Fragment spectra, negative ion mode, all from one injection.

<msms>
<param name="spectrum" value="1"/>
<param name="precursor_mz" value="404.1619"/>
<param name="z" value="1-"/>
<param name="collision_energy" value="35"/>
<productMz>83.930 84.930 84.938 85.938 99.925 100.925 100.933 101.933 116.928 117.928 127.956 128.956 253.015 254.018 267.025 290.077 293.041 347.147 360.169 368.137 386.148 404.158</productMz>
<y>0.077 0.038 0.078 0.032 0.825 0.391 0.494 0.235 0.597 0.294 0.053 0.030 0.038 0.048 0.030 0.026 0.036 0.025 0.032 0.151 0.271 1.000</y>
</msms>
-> Precursor loses H2O to 386.148, 2 H2O to 368.137. Observed at 9.9 min.

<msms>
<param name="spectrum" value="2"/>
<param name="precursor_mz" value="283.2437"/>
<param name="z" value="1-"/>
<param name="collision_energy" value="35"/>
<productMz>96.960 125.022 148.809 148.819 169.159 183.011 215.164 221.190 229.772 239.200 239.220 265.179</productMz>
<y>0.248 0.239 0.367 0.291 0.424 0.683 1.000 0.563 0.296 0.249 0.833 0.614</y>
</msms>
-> Ion formula probably C21H31-. May be an in-source fragment. Observed at 9.8 min.

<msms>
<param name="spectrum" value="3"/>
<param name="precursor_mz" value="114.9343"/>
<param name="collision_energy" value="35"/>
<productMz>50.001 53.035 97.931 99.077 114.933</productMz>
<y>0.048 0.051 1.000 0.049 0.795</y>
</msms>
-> Reads as inorganic or metal-containing ion. (p = 0.65). Observed at 11.2 min.

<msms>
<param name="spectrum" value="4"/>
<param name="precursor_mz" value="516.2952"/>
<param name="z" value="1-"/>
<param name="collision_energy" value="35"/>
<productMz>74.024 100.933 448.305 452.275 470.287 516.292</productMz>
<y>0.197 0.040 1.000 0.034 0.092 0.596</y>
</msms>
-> Ion formula probably C27H43NNaO7-. This ion alone may not settle the call. (p = 0.64). Observed at 10.3 min.
Annotated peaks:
- 516.292 C27H43NNaO7- (precursor)
- 470.287 C26H41NNaO5- loss of CH2O2
- 448.305 C26H42NO5- loss of CHNaO2
- 74.024 C2H4NO2-

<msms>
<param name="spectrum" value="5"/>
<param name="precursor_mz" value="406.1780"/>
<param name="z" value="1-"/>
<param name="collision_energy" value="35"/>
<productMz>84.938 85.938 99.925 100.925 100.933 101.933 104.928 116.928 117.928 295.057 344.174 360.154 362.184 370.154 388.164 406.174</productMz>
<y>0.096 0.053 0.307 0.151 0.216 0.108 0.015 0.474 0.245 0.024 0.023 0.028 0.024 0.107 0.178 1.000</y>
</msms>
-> Precursor loses H2O to 388.164, 2 H2O to 370.154. Observed at 10.7 min.

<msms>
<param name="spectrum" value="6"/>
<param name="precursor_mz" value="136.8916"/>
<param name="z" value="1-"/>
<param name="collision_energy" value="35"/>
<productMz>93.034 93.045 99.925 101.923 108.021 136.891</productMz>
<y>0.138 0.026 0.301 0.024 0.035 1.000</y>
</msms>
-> Unassigned. Observed at 9.9 min.

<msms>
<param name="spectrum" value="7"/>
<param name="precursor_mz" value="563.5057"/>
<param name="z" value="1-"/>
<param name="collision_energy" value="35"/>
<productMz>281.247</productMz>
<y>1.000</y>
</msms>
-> Ion formula probably C36H67O4-. Likely class: Fatty Acyls. This ion alone may not settle the call. (p = 0.89). Observed at 11.2 min.
Annotated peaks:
- 281.247 C18H33O2-

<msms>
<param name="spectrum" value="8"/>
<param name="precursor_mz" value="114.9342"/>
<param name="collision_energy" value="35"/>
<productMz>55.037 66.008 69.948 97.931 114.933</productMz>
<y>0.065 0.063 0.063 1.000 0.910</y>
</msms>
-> Reads as inorganic or metal-containing ion. (p = 0.65). Observed at 10.4 min.

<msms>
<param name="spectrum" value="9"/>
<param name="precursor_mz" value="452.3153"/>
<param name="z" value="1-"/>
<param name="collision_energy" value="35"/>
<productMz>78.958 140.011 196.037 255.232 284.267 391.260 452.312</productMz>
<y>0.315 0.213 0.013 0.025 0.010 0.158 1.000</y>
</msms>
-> Likely the lipid LPE O-17:0 (C22H48NO6P, [M-H]-). (p = 0.82). Observed at 10.1 min.
Annotated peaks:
- 452.312 C22H47NO6P- (precursor)
- 391.260 C20H40O5P- loss of C2H7NO
- 255.232 C16H31O2-
- 196.037 C5H11NO5P-
- 140.011 C2H7NO4P-
- 78.958 O3P-

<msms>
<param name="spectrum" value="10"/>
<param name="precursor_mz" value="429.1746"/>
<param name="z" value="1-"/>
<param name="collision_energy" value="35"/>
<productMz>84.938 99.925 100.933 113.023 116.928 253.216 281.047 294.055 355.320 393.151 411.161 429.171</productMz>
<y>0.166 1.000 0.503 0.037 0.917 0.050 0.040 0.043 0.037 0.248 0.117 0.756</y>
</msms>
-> Precursor loses H2O to 411.161, 2 H2O to 393.151. Observed at 10.5 min.

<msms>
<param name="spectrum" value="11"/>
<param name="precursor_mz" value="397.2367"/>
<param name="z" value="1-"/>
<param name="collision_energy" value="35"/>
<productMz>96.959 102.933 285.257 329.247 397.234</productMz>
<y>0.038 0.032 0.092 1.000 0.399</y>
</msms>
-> Likely the lipid FA 22:5 (C22H34O2, [M-H+HCOONa]-). This ion alone may not settle the call. (p = 0.70). Observed at 10.5 min.
Annotated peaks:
- 397.234 C23H34NaO4- (precursor)
- 329.247 C22H33O2- loss of CHNaO2
- 285.257 C21H33-

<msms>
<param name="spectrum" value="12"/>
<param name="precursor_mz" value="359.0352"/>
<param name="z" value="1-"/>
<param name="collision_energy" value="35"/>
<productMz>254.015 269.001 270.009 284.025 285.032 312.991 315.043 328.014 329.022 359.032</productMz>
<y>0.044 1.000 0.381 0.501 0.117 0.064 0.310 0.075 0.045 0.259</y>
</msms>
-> Tentative formulas, best first: C16H11N2O6S- (100% of fragment height). The first would be C16H12N2O6S as [M-H]-. If C16H11N2O6S-: fragment formulas: 329.022 C15H9N2O5S-, 315.043 C15H11N2O4S-, 285.032 C14H9N2O3S-. Precursor loses CO2 to 315.043, C2H2O3 to 285.032. Observed at 10.8 min.

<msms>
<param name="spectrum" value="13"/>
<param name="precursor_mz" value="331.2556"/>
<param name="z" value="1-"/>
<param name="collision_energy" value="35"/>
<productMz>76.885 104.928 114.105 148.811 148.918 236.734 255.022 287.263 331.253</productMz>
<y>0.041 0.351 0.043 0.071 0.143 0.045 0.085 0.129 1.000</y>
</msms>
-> Ion formula probably C22H33O2-. The selected precursor is its M+2 isotope peak. Observed at 10.5 min.

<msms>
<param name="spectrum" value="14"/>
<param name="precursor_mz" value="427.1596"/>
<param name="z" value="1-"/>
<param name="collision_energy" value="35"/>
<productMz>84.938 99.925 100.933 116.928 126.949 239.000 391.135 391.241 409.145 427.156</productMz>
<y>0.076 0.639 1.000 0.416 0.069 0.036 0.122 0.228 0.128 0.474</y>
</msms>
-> Likely iron adduct ion: FeC15H35N2O6S-. (p = 0.59). Observed at 9.8 min.

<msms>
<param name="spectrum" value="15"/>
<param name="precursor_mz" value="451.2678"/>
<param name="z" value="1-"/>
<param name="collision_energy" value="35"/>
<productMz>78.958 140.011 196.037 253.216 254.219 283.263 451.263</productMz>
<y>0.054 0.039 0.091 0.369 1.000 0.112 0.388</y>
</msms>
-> Ion formula probably C21H41NO7P-. The selected precursor is its M+1 isotope peak. Observed at 10.7 min.

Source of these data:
Source: Homo sapiens
MS platform: Thermo Fusion Tribrid Orbitrap
Treatment: none (non-IBD control)
Clinical group: non-IBD control
Material: colon biopsy
Run details: chromatography: Reversed phase; ACQUITY UPLC CSH C18 (100 x 1 mm, 1.7 um); factor: Control; sample source: Biopsy
Data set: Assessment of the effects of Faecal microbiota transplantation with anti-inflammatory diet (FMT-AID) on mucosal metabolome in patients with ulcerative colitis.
